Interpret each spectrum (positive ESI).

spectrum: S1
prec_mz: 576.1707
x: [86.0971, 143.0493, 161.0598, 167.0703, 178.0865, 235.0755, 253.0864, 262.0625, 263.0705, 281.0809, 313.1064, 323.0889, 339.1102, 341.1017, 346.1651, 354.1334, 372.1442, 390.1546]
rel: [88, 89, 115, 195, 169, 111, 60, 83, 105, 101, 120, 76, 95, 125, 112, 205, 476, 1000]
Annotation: Tentative composition C27H30NO13+. Energy setting: 27.5.
Assigned peaks: 86.0971 C5H12N+; 143.0493 C10H7O+; 161.0598 C10H9O2+; 167.0703 C9H11O3+; 178.0865 C10H12NO2+; 235.0755 C16H11O2+; 253.0864 C16H13O3+; 263.0705 C17H11O3+; 281.0809 C17H13O4+; 341.1017 C19H17O6+; 346.1651 C19H24NO5+; 354.1334 C20H20NO5+; 372.1442 C20H22NO6+; 390.1546 C20H24NO7+

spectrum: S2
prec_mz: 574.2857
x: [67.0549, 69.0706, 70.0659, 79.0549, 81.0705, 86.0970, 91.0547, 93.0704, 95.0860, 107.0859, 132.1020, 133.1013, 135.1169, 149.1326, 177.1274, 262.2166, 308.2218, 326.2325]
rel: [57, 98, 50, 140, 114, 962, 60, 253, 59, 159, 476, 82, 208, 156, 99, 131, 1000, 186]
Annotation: C27H44NO12+; most likely C27H43NO12 as [M+H]+. No structure assigned. Class: Carboxylic acids and derivatives. Energy setting: 27.5.
Assigned peaks: 67.0549 C5H7+; 69.0706 C5H9+; 70.0659 C4H8N+; 79.0549 C6H7+; 81.0705 C6H9+; 86.0970 C5H12N+; 91.0547 C7H7+; 93.0704 C7H9+; 95.0860 C7H11+; 107.0859 C8H11+; 132.1020 C6H14NO2+; 133.1013 C10H13+; 135.1169 C10H15+; 149.1326 C11H17+; 177.1274 C12H17O+; 262.2166 C17H28NO+; 308.2218 C18H30NO3+; 326.2325 C18H32NO4+

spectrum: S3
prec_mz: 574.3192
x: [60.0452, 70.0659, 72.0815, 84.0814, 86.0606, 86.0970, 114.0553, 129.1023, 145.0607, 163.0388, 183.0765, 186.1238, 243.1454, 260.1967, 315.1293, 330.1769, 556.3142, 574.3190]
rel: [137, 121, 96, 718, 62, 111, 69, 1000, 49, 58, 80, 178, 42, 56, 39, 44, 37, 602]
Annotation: Tentative composition C24H44N7O9+. Energy setting: 27.5.
Assigned peaks: 60.0452 C2H6NO+; 70.0659 C4H8N+; 72.0815 C4H10N+; 84.0814 C5H10N+; 86.0606 C4H8NO+; 86.0970 C5H12N+; 114.0553 C5H8NO2+; 129.1023 C6H13N2O+; 145.0607 C5H9N2O3+; 163.0388 C9H7O3+; 183.0765 C8H11N2O3+; 186.1238 C8H16N3O2+; 243.1454 C10H19N4O3+; 260.1967 C12H26N3O3+; 574.3190 precursor

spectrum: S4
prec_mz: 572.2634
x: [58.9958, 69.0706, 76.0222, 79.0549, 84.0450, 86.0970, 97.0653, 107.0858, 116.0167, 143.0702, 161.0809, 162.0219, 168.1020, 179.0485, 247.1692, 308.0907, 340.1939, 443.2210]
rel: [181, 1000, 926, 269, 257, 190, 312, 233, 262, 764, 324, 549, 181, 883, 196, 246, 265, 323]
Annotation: C26H42N3O9S+; most likely C26H41N3O9S as [M+H]+. No structure assigned. Class: Carboxylic acids and derivatives. Energy setting: 27.5.
Assigned peaks: 58.9958 C2H3S+; 69.0706 C5H9+; 76.0222 C2H6NS+; 79.0549 C6H7+; 84.0450 C4H6NO+; 86.0970 C5H12N+; 97.0653 C6H9O+; 107.0858 C8H11+; 116.0167 C4H6NOS+; 143.0702 C7H11O3+; 161.0809 C7H13O4+; 162.0219 C5H8NO3S+; 168.1020 C9H14NO2+; 247.1692 C16H23O2+; 308.0907 C10H18N3O6S+; 340.1939 C18H30NO3S+; 443.2210 C21H35N2O6S+
Ranked candidates for C26H41N3O9S [M+H]+: CCCC=CC=CC(CC(=O)CCCCCC(=O)O)SCC(NC(=O)CCC(N)C(=O)O)C(=O)NCC(=O)O (in silico): 14%; other: 86%

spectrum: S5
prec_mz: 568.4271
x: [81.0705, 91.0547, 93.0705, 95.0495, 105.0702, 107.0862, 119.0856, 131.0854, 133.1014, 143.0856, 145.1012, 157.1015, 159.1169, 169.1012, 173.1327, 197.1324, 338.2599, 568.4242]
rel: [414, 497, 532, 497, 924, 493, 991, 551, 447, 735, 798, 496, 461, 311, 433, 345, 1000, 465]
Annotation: Low-mass fragments fit 173.1327 C13H17+, 169.1012 C13H13+, 159.1169 C12H15+, 157.1015 C12H13+, 145.1012 C11H13+, 143.0856 C11H11+, 133.1014 C10H13+, 131.0854 C10H11+, 119.0856 C9H11+, 105.0702 C8H9+, 95.0495 C6H7O+, 91.0547 C7H7+. No confident formula. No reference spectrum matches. Energy setting: 27.5.

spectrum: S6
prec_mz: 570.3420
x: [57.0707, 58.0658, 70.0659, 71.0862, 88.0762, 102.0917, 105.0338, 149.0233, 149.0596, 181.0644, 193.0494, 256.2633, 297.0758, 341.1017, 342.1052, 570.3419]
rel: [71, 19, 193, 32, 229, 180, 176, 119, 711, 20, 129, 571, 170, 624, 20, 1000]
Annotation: Ranked ion formulas (unconfirmed): C33H48NO7+ (score 0.79, explains 76%). Assuming C33H48NO7+: assigned ions: 341.1017 C19H17O6+, 297.0758 C17H13O5+, 256.2633 C16H34NO+, 193.0494 C10H9O4+, 149.0596 C9H9O2+, 149.0233 C8H5O3+, 105.0338 C7H5O+, 102.0917 C5H12NO+, 88.0762 C4H10NO+, 71.0862 C5H11+, 70.0659 C4H8N+, 57.0707 C4H9+. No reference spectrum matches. Energy setting: 27.5.

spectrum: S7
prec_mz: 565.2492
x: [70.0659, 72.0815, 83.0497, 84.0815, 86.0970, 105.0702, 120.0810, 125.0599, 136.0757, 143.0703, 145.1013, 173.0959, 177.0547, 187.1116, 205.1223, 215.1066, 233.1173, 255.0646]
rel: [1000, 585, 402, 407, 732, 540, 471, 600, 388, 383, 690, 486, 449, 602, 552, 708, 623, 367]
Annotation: Low-mass fragments fit 173.0959 C12H13O+, 145.1013 C11H13+, 143.0703 C7H11O3+, 136.0757 C8H10NO+, 125.0599 C7H9O2+, 120.0810 C8H10N+, 105.0702 C8H9+, 86.0970 C5H12N+, 83.0497 C5H7O+. No confident formula. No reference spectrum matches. Energy setting: 27.5.

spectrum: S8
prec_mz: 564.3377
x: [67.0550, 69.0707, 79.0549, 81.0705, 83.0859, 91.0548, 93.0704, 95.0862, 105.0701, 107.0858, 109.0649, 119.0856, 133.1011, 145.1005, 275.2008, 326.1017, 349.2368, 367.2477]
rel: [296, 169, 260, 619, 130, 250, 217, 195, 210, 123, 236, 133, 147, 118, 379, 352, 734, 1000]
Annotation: Tentatively the lipid MGMG 18:3;O2 (C27H46O11, [M+NH4]+). Energy setting: 27.5.
Assigned peaks: 67.0550 C5H7+; 69.0707 C5H9+; 79.0549 C6H7+; 81.0705 C6H9+; 83.0859 C6H11+; 91.0548 C7H7+; 93.0704 C7H9+; 95.0862 C7H11+; 105.0701 C8H9+; 107.0858 C8H11+; 109.0649 C7H9O+; 119.0856 C9H11+; 133.1011 C10H13+; 145.1005 C11H13+; 275.2008 C18H27O2+; 367.2477 C21H35O5+

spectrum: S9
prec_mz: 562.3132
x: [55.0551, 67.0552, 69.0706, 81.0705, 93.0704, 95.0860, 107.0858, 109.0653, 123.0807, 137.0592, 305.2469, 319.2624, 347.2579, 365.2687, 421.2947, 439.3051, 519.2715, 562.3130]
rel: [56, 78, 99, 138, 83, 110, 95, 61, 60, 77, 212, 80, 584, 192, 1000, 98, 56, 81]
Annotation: Mass differences fit C2H8NO4P to 421.2947. Low-mass fragments fit 123.0807 C8H11O+, 109.0653 C7H9O+, 107.0858 C8H11+, 95.0860 C7H11+, 93.0704 C7H9+. Ranked ion formulas (unconfirmed): C27H49NO9P+ (score 0.35, explains 75%). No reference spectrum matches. Energy setting: 27.5.

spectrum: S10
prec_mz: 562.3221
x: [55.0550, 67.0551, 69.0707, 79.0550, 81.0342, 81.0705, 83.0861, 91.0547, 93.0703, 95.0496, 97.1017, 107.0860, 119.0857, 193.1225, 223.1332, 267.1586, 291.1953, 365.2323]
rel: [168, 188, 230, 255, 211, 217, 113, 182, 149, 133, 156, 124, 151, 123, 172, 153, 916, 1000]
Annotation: C27H48NO11+; most likely C27H44O11 as [M+NH4]+. No structure assigned. Energy setting: 27.5.
Assigned peaks: 55.0550 C4H7+; 67.0551 C5H7+; 69.0707 C5H9+; 79.0550 C6H7+; 81.0342 C5H5O+; 81.0705 C6H9+; 83.0861 C6H11+; 91.0547 C7H7+; 93.0703 C7H9+; 95.0496 C6H7O+; 97.1017 C7H13+; 107.0860 C8H11+; 119.0857 C9H11+; 193.1225 C12H17O2+; 223.1332 C13H19O3+; 267.1586 C15H23O4+; 291.1953 C18H27O3+; 365.2323 C21H33O5+

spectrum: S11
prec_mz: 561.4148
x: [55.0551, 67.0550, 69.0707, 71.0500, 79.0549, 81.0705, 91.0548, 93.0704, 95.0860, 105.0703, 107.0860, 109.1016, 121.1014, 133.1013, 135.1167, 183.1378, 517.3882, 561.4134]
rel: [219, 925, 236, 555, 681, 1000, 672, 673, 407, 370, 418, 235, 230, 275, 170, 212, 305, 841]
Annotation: Tentative composition C34H57O6+. Energy setting: 27.5.
Assigned peaks: 55.0551 C4H7+; 67.0550 C5H7+; 69.0707 C5H9+; 71.0500 C4H7O+; 79.0549 C6H7+; 81.0705 C6H9+; 91.0548 C7H7+; 93.0704 C7H9+; 95.0860 C7H11+; 105.0703 C8H9+; 107.0860 C8H11+; 109.1016 C8H13+; 121.1014 C9H13+; 133.1013 C10H13+; 135.1167 C10H15+; 183.1378 C11H19O2+; 517.3882 C32H53O5+ loss of C2H4O; 561.4134 precursor

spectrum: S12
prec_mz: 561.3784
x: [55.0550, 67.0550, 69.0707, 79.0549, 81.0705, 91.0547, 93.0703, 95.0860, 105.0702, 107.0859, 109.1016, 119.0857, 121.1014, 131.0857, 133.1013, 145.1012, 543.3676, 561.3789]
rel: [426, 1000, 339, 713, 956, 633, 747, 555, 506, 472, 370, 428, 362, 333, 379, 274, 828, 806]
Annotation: C33H53O7+; most likely C33H52O7 as [M+H]+. No structure assigned. Energy setting: 27.5.
Assigned peaks: 55.0550 C4H7+; 67.0550 C5H7+; 69.0707 C5H9+; 79.0549 C6H7+; 81.0705 C6H9+; 91.0547 C7H7+; 93.0703 C7H9+; 95.0860 C7H11+; 105.0702 C8H9+; 107.0859 C8H11+; 109.1016 C8H13+; 119.0857 C9H11+; 121.1014 C9H13+; 131.0857 C10H11+; 133.1013 C10H13+; 145.1012 C11H13+; 543.3676 C33H51O6+ loss of H2O; 561.3789 precursor

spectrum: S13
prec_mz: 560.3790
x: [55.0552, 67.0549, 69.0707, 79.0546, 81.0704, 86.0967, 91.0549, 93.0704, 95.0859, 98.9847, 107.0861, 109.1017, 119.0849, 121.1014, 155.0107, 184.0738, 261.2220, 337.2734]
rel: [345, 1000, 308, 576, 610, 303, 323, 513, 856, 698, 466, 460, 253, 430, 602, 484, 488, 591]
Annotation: Low-mass fragments fit 121.1014 C9H13+, 109.1017 C8H13+, 107.0861 C8H11+, 95.0859 C7H11+, 93.0704 C7H9+, 86.0967 C5H12N+, 81.0704 C6H9+, 79.0546 C6H7+. No confident formula. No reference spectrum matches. Energy setting: 27.5.

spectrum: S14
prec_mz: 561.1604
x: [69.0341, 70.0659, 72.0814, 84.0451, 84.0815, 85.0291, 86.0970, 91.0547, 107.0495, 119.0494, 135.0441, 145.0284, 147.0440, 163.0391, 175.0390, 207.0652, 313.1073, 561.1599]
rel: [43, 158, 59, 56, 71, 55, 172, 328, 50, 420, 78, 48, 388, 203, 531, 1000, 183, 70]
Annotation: Low-mass fragments fit 91.0547 C7H7+, 86.0970 C5H12N+. No confident formula. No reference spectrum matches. Energy setting: 27.5.

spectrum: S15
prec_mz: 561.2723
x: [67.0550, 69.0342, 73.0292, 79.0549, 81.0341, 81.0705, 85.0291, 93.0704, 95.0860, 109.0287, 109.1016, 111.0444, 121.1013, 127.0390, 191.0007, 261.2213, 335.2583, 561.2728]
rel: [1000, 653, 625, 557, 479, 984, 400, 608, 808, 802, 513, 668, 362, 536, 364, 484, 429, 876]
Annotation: Tentative composition C27H45O10S+. Energy setting: 27.5.
Assigned peaks: 67.0550 C5H7+; 69.0342 C4H5O+; 73.0292 C3H5O2+; 79.0549 C6H7+; 81.0341 C5H5O+; 81.0705 C6H9+; 85.0291 C4H5O2+; 93.0704 C7H9+; 95.0860 C7H11+; 109.0287 C6H5O2+; 109.1016 C8H13+; 111.0444 C6H7O2+; 121.1013 C9H13+; 127.0390 C6H7O3+; 191.0007 C6H7O5S+; 261.2213 C18H29O+; 335.2583 C21H35O3+; 561.2728 precursor

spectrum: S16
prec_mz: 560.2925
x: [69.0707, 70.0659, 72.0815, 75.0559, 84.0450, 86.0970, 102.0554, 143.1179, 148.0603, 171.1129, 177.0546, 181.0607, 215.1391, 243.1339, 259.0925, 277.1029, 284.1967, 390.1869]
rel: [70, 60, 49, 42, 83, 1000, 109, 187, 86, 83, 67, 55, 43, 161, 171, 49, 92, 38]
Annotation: Tentative composition C24H42N5O10+. Energy setting: 27.5.
Assigned peaks: 69.0707 C5H9+; 70.0659 C4H8N+; 72.0815 C4H10N+; 75.0559 C2H7N2O+; 84.0450 C4H6NO+; 86.0970 C5H12N+; 102.0554 C4H8NO2+; 143.1179 C7H15N2O+; 148.0603 C5H10NO4+; 171.1129 C8H15N2O2+; 177.0546 C10H9O3+; 181.0607 C8H9N2O3+; 215.1391 C10H19N2O3+; 243.1339 C11H19N2O4+; 259.0925 C10H15N2O6+; 277.1029 C10H17N2O7+; 284.1967 C14H26N3O3+
Ranked candidates for C24H41N5O10 [M+H]+: CCC(C)C(NC(=O)C(CCC(=O)O)NC(=O)C(CCC(=O)O)NC(=O)C(C)NC(=O)C(N)C(C)C)C(=O)O: 7%; CCC(C)C(NC(=O)CNC(=O)C(CCC(=O)O)NC(=O)C(N)CC(C)C)C(=O)NC(CCC(=O)O)C(=O)O (in silico): 5%; CCC(C)C(N)C(=O)NC(CCC(=O)O)C(=O)NCC(=O)NC(C(=O)NC(CCC(=O)O)C(=O)O)C(C)CC: 5%; other: 83%

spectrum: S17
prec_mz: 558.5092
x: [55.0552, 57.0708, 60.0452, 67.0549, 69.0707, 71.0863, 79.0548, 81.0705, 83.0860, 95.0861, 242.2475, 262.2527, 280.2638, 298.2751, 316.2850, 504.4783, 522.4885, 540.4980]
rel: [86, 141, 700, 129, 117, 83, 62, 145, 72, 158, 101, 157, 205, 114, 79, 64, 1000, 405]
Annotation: C33H68NO5+; most likely C33H67NO5 as [M+H]+. No structure assigned. Energy setting: 27.5.
Assigned peaks: 55.0552 C4H7+; 57.0708 C4H9+; 60.0452 C2H6NO+; 67.0549 C5H7+; 69.0707 C5H9+; 71.0863 C5H11+; 79.0548 C6H7+; 81.0705 C6H9+; 83.0860 C6H11+; 95.0861 C7H11+; 242.2475 C15H32NO+; 262.2527 C18H32N+; 280.2638 C18H34NO+; 298.2751 C18H36NO2+; 316.2850 C18H38NO3+; 504.4783 C33H62NO2+ loss of 3 H2O; 522.4885 C33H64NO3+ loss of 2 H2O; 540.4980 C33H66NO4+ loss of H2O

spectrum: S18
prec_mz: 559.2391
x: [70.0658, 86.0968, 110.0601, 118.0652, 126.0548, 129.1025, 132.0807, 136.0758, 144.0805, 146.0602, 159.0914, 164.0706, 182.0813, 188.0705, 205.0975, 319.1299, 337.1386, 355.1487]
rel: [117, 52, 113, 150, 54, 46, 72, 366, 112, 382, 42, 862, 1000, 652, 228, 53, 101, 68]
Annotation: Low-mass fragments fit 144.0805 C10H10N+, 136.0758 C8H10NO+, 132.0807 C9H10N+, 126.0548 C6H8NO2+, 118.0652 C8H8N+, 110.0601 C6H8NO+, 86.0968 C5H12N+. No confident formula. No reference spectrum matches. Energy setting: 27.5.

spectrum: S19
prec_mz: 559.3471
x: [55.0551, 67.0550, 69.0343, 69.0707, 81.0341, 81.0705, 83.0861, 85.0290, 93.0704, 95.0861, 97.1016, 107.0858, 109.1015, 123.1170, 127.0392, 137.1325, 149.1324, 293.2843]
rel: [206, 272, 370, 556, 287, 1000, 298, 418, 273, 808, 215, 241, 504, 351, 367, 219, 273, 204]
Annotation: Low-mass fragments fit 149.1324 C11H17+, 137.1325 C10H17+, 127.0392 C6H7O3+, 123.1170 C9H15+, 109.1015 C8H13+, 107.0858 C8H11+, 97.1016 C7H13+, 95.0861 C7H11+, 93.0704 C7H9+, 85.0290 C4H5O2+, 83.0861 C6H11+. No confident formula. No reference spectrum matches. Energy setting: 27.5.

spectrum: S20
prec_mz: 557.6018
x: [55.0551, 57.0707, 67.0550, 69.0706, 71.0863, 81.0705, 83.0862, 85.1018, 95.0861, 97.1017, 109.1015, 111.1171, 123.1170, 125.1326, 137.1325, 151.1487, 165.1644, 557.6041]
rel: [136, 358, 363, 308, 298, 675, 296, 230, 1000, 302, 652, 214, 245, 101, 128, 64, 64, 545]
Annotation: Tentative composition C40H77+. Energy setting: 27.5.
Assigned peaks: 55.0551 C4H7+; 57.0707 C4H9+; 67.0550 C5H7+; 69.0706 C5H9+; 71.0863 C5H11+; 81.0705 C6H9+; 83.0862 C6H11+; 85.1018 C6H13+; 95.0861 C7H11+; 97.1017 C7H13+; 109.1015 C8H13+; 111.1171 C8H15+; 123.1170 C9H15+; 125.1326 C9H17+; 137.1325 C10H17+; 151.1487 C11H19+; 165.1644 C12H21+; 557.6041 precursor

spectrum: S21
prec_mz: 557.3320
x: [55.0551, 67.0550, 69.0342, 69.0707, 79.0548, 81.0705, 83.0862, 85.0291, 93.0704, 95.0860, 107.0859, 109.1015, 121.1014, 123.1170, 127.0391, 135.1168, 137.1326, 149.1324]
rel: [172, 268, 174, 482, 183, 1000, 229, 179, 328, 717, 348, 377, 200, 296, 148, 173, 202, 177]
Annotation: Low-mass fragments fit 149.1324 C11H17+, 137.1326 C10H17+, 135.1168 C10H15+, 127.0391 C6H7O3+, 123.1170 C9H15+, 121.1014 C9H13+, 109.1015 C8H13+, 107.0859 C8H11+, 95.0860 C7H11+, 93.0704 C7H9+, 79.0548 C6H7+. No confident formula. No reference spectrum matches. Energy setting: 27.5.

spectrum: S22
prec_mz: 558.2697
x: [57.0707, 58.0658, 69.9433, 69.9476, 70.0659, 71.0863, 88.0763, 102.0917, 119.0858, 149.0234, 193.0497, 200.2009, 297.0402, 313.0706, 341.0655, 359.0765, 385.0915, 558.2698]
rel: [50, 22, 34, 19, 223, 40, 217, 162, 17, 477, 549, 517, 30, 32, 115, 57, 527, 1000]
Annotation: Ranked ion formulas (unconfirmed): C30H40NO9+ (score 0.72, explains 79%). Assuming C30H40NO9+: assigned ions: 385.0915 C20H17O8+, 359.0765 C18H15O8+, 341.0655 C18H13O7+, 313.0706 C17H13O6+, 297.0402 C16H9O6+, 200.2009 C12H26NO+, 193.0497 C10H9O4+, 149.0234 C8H5O3+, 71.0863 C5H11+, 57.0707 C4H9+. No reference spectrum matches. Energy setting: 27.5.

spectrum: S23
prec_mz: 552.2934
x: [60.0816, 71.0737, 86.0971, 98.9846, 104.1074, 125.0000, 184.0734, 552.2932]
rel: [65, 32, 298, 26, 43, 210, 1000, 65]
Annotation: Ranked ion formulas (unconfirmed): C25H47NO10P+ (score 0.67, explains 68%); C30H43NNaO7+ (score 0.28, explains 68%). Top candidate: [M+H]+ of C25H46NO10P. Assuming C25H47NO10P+: fragment formulas: 184.0734 C5H15NO4P+, 125.0000 C2H6O4P+, 104.1074 C5H14NO+, 86.0971 C5H12N+, 60.0816 C3H10N+. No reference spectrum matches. Energy setting: 27.5.

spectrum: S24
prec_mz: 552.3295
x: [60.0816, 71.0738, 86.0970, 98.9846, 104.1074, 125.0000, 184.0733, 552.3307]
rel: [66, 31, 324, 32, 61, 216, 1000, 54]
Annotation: Tentatively the lipid LPC 18:2;O2 (C26H50NO9P, [M+H]+). Energy setting: 27.5.
Assigned peaks: 60.0816 C3H10N+; 86.0970 C5H12N+; 104.1074 C5H14NO+; 125.0000 C2H6O4P+; 184.0733 C5H15NO4P+; 552.3307 precursor

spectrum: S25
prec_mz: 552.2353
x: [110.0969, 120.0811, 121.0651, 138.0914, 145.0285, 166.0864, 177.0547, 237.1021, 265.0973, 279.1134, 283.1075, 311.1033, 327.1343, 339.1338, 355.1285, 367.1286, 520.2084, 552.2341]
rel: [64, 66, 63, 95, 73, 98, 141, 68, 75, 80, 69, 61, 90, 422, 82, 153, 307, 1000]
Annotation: C29H34N3O8+; most likely C29H33N3O8 as [M+H]+. No structure assigned. Energy setting: 27.5.
Assigned peaks: 110.0969 C7H12N+; 120.0811 C8H10N+; 121.0651 C8H9O+; 138.0914 C8H12NO+; 145.0285 C9H5O2+; 166.0864 C9H12NO2+; 177.0547 C10H9O3+; 237.1021 C15H13N2O+; 265.0973 C16H13N2O2+; 279.1134 C17H15N2O2+; 283.1075 C16H15N2O3+; 311.1033 C17H15N2O4+; 327.1343 C18H19N2O4+; 339.1338 C19H19N2O4+; 355.1285 C19H19N2O5+; 367.1286 C20H19N2O5+; 520.2084 C28H30N3O7+ loss of CH4O; 552.2341 precursor

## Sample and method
Organism listed for the study: Portulaca oleracea
Instrument: Q Exactive
Dataset: Reference metabolome of Portulaca oleracea, several tissues, redundant spectra removed
